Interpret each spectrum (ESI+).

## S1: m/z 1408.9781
strong (>30%): 107.0858 [C8H11+] 123.0806 [C8H11O+] 155.1065 [C9H15O2+] 183.1377 [C11H19O2+] 223.1689 263.2001
medium (5-30%): 97.0652 [C6H9O+] 109.1014 [C8H13+] 121.1012 [C9H13+] 125.0962 [C8H13O+] 133.1011 [C10H13+] 135.1168 [C10H15+] 139.0752 [C8H11O2+] 145.1010 [C11H13+] 147.1167 [C11H15+] 159.1166 [C12H15+] 161.1323 [C12H17+] 163.1115 [C11H15O+]
Annotation: Ion formula probably C78H138NO20+. Estimated probability 0.51. It comes off at 21.2 min.
Structure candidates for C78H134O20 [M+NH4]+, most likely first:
- COC1CC(C)OC(CCC(C)C(O)C(C)C2OC(=O)C=CC(C)=CCC(O)CC3CCCC(CC(OC)C(C)C(O)CC(O)C(C)C(C(C)C(O)C(C)CCC4CC(OC)CC(C)O4)OC(=O)C=CC(C)=CCC(O)CC4C=CCC(CC(OC)C(C)C(O)CC(O)C2C)O4)O3)C1: 0.18
- none of these: 0.82

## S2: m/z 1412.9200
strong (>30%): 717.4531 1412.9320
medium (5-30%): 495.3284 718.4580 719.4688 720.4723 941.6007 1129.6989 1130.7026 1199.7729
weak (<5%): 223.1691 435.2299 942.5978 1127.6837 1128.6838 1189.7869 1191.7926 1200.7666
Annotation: Unknown. It comes off at 21.2 min.

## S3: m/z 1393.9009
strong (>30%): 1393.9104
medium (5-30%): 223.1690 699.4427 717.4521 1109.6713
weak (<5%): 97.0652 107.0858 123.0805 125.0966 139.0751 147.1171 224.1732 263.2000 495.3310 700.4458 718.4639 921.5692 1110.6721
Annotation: Low-mass fragments fit 147.1171 C11H15+, 125.0966 C8H13O+, 107.0858 C8H11+, 97.0652 C6H9O+. It comes off at 21.2 min.

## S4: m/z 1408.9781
strong (>30%): 107.0858 [C8H11+] 123.0805 [C8H11O+] 155.1064 [C9H15O2+] 183.1377 [C11H19O2+] 223.1688 263.2001
medium (5-30%): 109.1014 [C8H13+] 121.1012 [C9H13+] 125.0961 [C8H13O+] 133.1011 [C10H13+] 135.1167 [C10H15+] 139.0751 [C8H11O2+] 145.1010 [C11H13+] 147.1166 [C11H15+] 149.1323 [C11H17+] 159.1166 [C12H15+] 161.1324 [C12H17+] 373.2731
Annotation: Ion formula probably C78H138NO20+. Estimated probability 0.51. It comes off at 21.2 min.
Structure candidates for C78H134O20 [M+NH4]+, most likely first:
- COC1CC(C)OC(CCC(C)C(O)C(C)C2OC(=O)C=CC(C)=CCC(O)CC3CCCC(CC(OC)C(C)C(O)CC(O)C(C)C(C(C)C(O)C(C)CCC4CC(OC)CC(C)O4)OC(=O)C=CC(C)=CCC(O)CC4C=CCC(CC(OC)C(C)C(O)CC(O)C2C)O4)O3)C1: 0.18
- none of these: 0.82

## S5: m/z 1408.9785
strong (>30%): 107.0858 [C8H11+] 123.0804 [C8H11O+] 139.0751 [C8H11O2+] 147.1166 [C11H15+] 155.1064 [C9H15O2+] 223.1688 263.2000 717.4538
medium (5-30%): 109.1014 [C8H13+] 121.1012 [C9H13+] 125.0961 [C8H13O+] 135.1167 [C10H15+] 145.1008 [C11H13+] 159.1167 [C12H15+] 161.1323 [C12H17+] 183.1384 [C11H19O2+] 191.1428 [C13H19O+] 1127.6830
Annotation: Ion formula probably C78H138NO20+. Estimated probability 0.51. It comes off at 21.2 min.
Structure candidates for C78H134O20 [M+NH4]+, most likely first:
- COC1CC(C)OC(CCC(C)C(O)C(C)C2OC(=O)C=CC(C)=CCC(O)CC3CCCC(CC(OC)C(C)C(O)CC(O)C(C)C(C(C)C(O)C(C)CCC4CC(OC)CC(C)O4)OC(=O)C=CC(C)=CCC(O)CC4C=CCC(CC(OC)C(C)C(O)CC(O)C2C)O4)O3)C1: 0.18
- none of these: 0.82

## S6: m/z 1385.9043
strong (>30%): 97.0653 [C6H9O+] 107.0859 [C8H11+] 123.0806 [C8H11O+] 147.1168 [C11H15+] 155.1066 [C9H15O2+] 183.1385 [C11H19O2+] 223.1690 263.2001 [C15H28NaO2+]
medium (5-30%): 109.1015 [C8H13+] 121.1013 [C9H13+] 125.0962 [C8H13O+] 133.1012 [C10H13+] 135.1169 [C10H15+] 139.0753 [C8H11O2+] 145.1011 [C11H13+] 159.1167 [C12H15+] 161.1324 [C12H17+] 173.1324 [C13H17+]
Annotation: C76H130NaO20+; most likely C76H130O20 as [M+Na]+. No structure assigned. Another ion of the same compound would help confirm this. Estimated probability 0.72. It comes off at 21.2 min.

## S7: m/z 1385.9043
strong (>30%): 107.0858 [C8H11+] 123.0805 [C8H11O+] 139.0752 [C8H11O2+] 147.1167 [C11H15+] 155.1064 [C9H15O2+] 183.1384 [C11H19O2+] 223.1689 263.2004
medium (5-30%): 97.0652 [C6H9O+] 109.1014 [C8H13+] 121.1013 [C9H13+] 125.0962 [C8H13O+] 133.1010 [C10H13+] 135.1168 [C10H15+] 145.1011 [C11H13+] 149.1323 [C11H17+] 159.1167 [C12H15+] 161.1323 [C12H17+]
Annotation: C76H130NaO20+; most likely C76H130O20 as [M+Na]+. No structure assigned. Another ion of the same compound would help confirm this. Estimated probability 0.72. It comes off at 21.2 min.

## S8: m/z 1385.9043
strong (>30%): 97.0653 [C6H9O+] 107.0859 [C8H11+] 123.0806 [C8H11O+] 155.1065 [C9H15O2+] 223.1690 263.2003 [C15H28NaO2+]
medium (5-30%): 109.1014 [C8H13+] 121.1014 [C9H13+] 125.0961 [C8H13O+] 133.1010 [C10H13+] 135.1168 [C10H15+] 139.0750 [C8H11O2+] 145.1010 [C11H13+] 147.1167 [C11H15+] 159.1167 [C12H15+] 161.1323 [C12H17+] 183.1383 [C11H19O2+] 191.1426
Annotation: C76H130NaO20+; most likely C76H130O20 as [M+Na]+. No structure assigned. Another ion of the same compound would help confirm this. Estimated probability 0.72. It comes off at 21.2 min.

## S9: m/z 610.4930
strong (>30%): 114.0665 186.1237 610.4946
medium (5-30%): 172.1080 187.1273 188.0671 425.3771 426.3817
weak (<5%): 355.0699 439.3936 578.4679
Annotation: Low-mass fragments fit 172.1080 C7H14N3O2+, 114.0665 C4H8N3O+. It comes off at 21.2 min.

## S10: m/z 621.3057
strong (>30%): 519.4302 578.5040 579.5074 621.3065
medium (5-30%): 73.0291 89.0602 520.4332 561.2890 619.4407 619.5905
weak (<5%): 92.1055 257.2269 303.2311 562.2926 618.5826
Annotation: Low-mass fragments fit 89.0602 C4H9O2+, 73.0291 C3H5O2+. It comes off at 21.2 min.

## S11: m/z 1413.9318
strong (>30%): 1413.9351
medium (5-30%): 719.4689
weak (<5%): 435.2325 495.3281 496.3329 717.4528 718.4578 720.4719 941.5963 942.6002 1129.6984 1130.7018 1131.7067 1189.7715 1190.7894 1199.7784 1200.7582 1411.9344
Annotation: Ion formula probably C78H134NaO20+. It comes off at 21.2 min.

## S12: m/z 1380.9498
strong (>30%): 97.0652 [C6H9O+] 107.0858 [C8H11+] 123.0806 [C8H11O+] 155.1065 [C9H15O2+] 183.1377 [C11H19O2+] 223.1690 263.2003
medium (5-30%): 125.0962 [C8H13O+] 133.1012 [C10H13+] 135.1169 [C10H15+] 145.1013 [C11H13+] 147.1167 [C11H15+] 149.1324 [C11H17+] 159.1167 [C12H15+] 161.1324 [C12H17+] 191.1428 267.2318 [C17H31O2+] 373.2738 [C24H37O3+]
Annotation: Ion formula probably C76H134NO20+. Estimated probability 0.78. It comes off at 21.2 min.

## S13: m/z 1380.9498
strong (>30%): 97.0652 [C6H9O+] 107.0858 [C8H11+] 123.0806 [C8H11O+] 155.1065 [C9H15O2+] 183.1378 [C11H19O2+] 223.1689 263.2002
medium (5-30%): 109.1014 [C8H13+] 121.1013 [C9H13+] 125.0962 [C8H13O+] 135.1167 [C10H15+] 145.1010 [C11H13+] 147.1166 [C11H15+] 149.1324 [C11H17+] 159.1167 [C12H15+] 161.1324 [C12H17+] 191.1428 267.2318 [C17H31O2+]
Annotation: Ion formula probably C76H134NO20+. Estimated probability 0.78. It comes off at 21.3 min.

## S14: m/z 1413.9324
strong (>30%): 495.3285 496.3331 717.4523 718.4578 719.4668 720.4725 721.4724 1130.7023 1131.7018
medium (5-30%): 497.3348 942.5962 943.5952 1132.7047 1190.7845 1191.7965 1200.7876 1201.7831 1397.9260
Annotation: Ion formula probably C78H134NaO20+. It comes off at 21.3 min.

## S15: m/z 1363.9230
strong (>30%): 95.0498 [C6H7O+] 95.0860 [C7H11+] 97.0652 [C6H9O+] 107.0859 [C8H11+] 123.0806 [C8H11O+] 125.0965 [C8H13O+] 133.1011 [C10H13+] 135.1166 [C10H15+] 147.1167 [C11H15+] 155.1069 [C9H15O2+] 183.1384 [C11H19O2+] 223.1689 263.2009 [C17H27O2+]
medium (5-30%): 145.1013 [C11H13+] 149.1329 [C11H17+] 159.1171 [C12H15+] 161.1326 [C12H17+] 173.1329 [C13H17+]
Annotation: C76H131O20+; most likely C76H130O20 as [M+H]+. No structure assigned. Estimated probability 0.74. It comes off at 21.3 min.

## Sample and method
Organism or sample type: Theonella swinhoei
MS platform: Q Exactive
Preparation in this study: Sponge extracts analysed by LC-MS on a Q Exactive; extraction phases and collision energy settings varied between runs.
Sample: material: sponge tissue
Project: Theonella swinhoei (white chemotype)
MassIVE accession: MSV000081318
